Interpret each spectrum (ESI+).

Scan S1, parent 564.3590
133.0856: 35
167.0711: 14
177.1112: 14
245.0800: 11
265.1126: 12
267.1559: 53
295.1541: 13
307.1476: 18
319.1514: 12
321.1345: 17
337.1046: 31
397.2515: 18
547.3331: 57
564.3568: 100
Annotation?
The ion is C24H54NO13+. A better scan would help confirm this. Retention 177 s.

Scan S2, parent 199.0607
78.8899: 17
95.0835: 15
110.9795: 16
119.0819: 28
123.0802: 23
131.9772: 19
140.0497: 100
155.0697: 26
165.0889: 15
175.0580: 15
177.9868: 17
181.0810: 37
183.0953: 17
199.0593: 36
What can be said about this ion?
Tentative composition C9H11O5+. Much of the strong signal is not assigned to this ion. Retention 177 s.

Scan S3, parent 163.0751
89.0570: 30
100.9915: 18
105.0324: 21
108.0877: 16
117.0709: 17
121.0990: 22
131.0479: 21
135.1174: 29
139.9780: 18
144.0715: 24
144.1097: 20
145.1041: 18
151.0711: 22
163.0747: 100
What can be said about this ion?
Tentative composition C10H11O2+. A better scan would help confirm this. Retention 177 s.

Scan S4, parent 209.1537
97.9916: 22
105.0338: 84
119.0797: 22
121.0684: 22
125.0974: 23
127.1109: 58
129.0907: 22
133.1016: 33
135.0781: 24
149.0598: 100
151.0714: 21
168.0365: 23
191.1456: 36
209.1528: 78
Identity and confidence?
The ion is C13H21O2+. Much of the strong signal is not assigned to this ion. Retention 178 s.

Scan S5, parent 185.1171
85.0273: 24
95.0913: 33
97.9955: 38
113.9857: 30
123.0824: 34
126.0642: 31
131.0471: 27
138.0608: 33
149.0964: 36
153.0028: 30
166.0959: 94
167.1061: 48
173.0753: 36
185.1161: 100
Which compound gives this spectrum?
Tentative composition C10H17O3+. A better scan would help confirm this. Much of the strong signal is not assigned to this ion. Retention 178 s.

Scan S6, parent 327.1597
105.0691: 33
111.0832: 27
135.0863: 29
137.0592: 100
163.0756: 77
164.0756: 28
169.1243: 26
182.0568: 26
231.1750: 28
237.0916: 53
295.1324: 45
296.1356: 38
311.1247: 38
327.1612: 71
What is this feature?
Likely formula C20H22O4 ([M+H]+, ion C20H23O4+). Retention 182 s.

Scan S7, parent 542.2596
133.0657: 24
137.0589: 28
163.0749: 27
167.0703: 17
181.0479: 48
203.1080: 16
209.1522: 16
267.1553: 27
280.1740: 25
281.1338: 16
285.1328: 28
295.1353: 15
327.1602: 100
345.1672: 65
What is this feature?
The ion is C26H40NO11+. A better scan would help confirm this. Retention 183 s.

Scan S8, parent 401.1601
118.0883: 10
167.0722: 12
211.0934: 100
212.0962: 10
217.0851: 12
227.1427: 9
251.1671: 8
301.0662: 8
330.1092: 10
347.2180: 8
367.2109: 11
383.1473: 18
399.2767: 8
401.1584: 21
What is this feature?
Tentative composition C22H25O7+. A better scan would help confirm this. Much of the strong signal is not assigned to this ion. Retention 189 s.

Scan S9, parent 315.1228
95.0855: 4 C7H11+
105.0328: 14 C7H5O+
107.0502: 13
133.0668: 8
147.0863: 3
149.0599: 100 C9H9O2+
150.0625: 10
153.0906: 4 C9H13O2+
185.1218: 5
187.1531: 3
191.1048: 4
240.1592: 8
297.2010: 4
298.2015: 5
Best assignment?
Likely formula C18H18O5 ([M+H]+, ion C18H19O5+). Estimated probability 0.81. Retention 191 s.
Possible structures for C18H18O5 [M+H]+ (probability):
Diethylene glycol dibenzoate, O=C(OCCOCCOC(=O)c1ccccc1)c1ccccc1 (0.19)
not listed (0.81)

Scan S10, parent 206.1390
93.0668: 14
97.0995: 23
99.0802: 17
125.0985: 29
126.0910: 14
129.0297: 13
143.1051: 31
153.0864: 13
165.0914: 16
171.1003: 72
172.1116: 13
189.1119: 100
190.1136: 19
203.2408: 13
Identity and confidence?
The ion is C9H20NO4+. Much of the strong signal is not assigned to this ion. Retention 191 s.

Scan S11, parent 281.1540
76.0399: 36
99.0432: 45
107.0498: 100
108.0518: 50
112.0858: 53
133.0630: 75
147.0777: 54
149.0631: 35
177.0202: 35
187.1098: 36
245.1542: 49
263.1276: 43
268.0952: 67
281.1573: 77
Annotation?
By mass alone: 107.0498 C7H7O+, 76.0399 C2H6NO2+. No confident formula. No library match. Retention 193 s.

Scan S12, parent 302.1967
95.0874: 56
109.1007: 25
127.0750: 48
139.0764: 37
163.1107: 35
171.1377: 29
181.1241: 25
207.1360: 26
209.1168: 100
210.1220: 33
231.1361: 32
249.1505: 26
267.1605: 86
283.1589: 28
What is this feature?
The ion is C15H28NO5+. A better scan would help confirm this. Retention 194 s.

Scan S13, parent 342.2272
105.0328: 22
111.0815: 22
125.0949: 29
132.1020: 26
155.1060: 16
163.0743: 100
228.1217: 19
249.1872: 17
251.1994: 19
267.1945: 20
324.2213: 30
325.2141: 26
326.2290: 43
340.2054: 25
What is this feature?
Tentative composition C18H32NO5+. A better scan would help confirm this. Retention 203 s.

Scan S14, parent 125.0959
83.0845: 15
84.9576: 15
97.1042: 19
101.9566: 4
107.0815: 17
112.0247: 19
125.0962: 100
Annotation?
The ion is C8H13O+. A better scan would help confirm this. Retention 203 s.

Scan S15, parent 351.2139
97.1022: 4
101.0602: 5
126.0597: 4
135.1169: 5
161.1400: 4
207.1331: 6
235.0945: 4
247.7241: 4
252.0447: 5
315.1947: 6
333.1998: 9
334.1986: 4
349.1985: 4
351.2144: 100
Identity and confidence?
Tentative composition C18H32NaO5+. This ion alone may not settle the call. Retention 206 s.

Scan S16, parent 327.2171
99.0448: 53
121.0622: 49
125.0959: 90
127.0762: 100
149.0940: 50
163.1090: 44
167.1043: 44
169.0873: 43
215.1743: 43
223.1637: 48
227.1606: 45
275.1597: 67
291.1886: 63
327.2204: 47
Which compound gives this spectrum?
Tentative composition C18H31O5+. Much of the strong signal is not assigned to this ion. Retention 207 s.

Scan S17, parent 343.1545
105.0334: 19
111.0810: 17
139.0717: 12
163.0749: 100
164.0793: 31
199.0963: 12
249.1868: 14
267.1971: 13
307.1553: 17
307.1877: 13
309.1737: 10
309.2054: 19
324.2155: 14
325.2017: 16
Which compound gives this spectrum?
Tentatively Di(propylene glycol) dibenzoate, CC(COCC(C)OC(=O)c1ccccc1)OC(=O)c1ccccc1 or a related isomer (C20H22O5, [M+H]+). Retention 208 s.

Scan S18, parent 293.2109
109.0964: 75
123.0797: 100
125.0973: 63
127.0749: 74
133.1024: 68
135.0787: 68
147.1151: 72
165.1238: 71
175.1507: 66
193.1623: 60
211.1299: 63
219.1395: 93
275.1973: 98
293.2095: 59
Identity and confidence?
Tentative composition C18H29O3+. Much of the strong signal is not assigned to this ion. Retention 209 s.

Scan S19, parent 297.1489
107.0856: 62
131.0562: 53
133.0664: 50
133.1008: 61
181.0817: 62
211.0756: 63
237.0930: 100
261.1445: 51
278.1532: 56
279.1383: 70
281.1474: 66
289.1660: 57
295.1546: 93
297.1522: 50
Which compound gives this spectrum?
The ion is C19H21O3+. Much of the strong signal is not assigned to this ion. Retention 210 s.

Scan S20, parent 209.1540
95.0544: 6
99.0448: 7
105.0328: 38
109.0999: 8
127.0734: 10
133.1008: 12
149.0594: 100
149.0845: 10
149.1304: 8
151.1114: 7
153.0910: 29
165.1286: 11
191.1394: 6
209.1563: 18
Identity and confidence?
The ion is C13H21O2+. Much of the strong signal is not assigned to this ion. Retention 213 s.

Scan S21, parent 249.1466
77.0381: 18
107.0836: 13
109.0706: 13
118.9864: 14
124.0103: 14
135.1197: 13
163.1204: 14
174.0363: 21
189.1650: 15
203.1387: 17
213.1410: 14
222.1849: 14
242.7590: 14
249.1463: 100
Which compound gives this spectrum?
Tentative composition C13H22NaO3+. A better scan would help confirm this. Retention 213 s.

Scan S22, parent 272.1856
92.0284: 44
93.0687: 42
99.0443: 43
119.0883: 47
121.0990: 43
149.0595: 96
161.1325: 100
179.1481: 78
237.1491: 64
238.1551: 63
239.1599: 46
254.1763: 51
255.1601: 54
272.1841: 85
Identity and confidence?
Tentative composition C14H26NO4+. Much of the strong signal is not assigned to this ion. Retention 215 s.

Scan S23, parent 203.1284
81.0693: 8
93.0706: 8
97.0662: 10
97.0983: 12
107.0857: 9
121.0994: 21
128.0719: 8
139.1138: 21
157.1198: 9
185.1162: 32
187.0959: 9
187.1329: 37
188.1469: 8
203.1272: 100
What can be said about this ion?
The ion is C10H19O4+. Retention 216 s.

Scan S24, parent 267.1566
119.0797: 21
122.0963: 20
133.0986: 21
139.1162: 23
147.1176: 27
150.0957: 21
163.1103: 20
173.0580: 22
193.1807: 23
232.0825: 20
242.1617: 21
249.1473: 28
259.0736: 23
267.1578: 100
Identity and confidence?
Tentative composition C13H24NaO4+. A better scan would help confirm this. Much of the strong signal is not assigned to this ion. Retention 220 s.

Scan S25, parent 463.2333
107.0492: 85 C7H7O+
131.0485: 23 C9H7O+
159.0786: 39
189.1305: 32
197.0612: 22
283.1696: 83 C19H23O2+
307.1711: 100
308.1721: 23
319.1680: 24 C22H23O2+
349.1780: 79 C23H25O3+
350.1859: 50 C23H26O3+•
373.1785: 31 C25H25O3+ (loss of H10O5)
374.1767: 24
463.2332: 40 C25H35O8+ (precursor)
Which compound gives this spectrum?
Likely formula C25H34O8 ([M+H]+, ion C25H35O8+). Estimated probability 0.94. Retention 222 s.
Possible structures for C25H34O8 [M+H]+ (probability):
OCC1OC(OC(CCCCc2ccc(O)cc2)CCc2ccc(O)cc2)C(O)C(O)C1O (0.10)
not listed (0.90)

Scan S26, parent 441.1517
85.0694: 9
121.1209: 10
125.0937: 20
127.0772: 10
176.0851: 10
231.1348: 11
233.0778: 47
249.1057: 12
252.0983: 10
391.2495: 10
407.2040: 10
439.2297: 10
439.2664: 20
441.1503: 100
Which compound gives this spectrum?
Tentative composition C22H26NaO8+. A better scan would help confirm this. Retention 223 s.

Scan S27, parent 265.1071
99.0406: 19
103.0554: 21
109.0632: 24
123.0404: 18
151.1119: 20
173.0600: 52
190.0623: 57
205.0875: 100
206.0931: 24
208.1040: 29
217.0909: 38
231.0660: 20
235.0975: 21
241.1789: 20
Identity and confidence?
The ion is C14H17O5+. Retention 224 s.

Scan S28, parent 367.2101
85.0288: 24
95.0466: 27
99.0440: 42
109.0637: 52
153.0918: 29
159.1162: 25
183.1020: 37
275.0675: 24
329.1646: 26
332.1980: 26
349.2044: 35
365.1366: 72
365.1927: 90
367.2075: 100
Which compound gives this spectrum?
By mass alone: 159.1162 C12H15+, 153.0918 C9H13O2+, 85.0288 C4H5O2+. No confident formula. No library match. Retention 224 s.

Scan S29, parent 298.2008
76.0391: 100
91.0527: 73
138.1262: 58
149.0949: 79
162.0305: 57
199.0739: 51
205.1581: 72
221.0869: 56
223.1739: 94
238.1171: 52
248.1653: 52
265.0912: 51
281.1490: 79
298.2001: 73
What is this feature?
Tentative composition C16H28NO4+. Much of the strong signal is not assigned to this ion. Retention 224 s.

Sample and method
Organism: Homo sapiens
Mass spectrometer: maXis
Preparation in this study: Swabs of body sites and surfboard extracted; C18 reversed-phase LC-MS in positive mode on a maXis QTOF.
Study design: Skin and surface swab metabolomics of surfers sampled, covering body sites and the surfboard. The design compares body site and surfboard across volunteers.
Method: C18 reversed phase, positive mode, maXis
Material: skin swab: Ear
Dataset: Surferbiome Ireland
Accession: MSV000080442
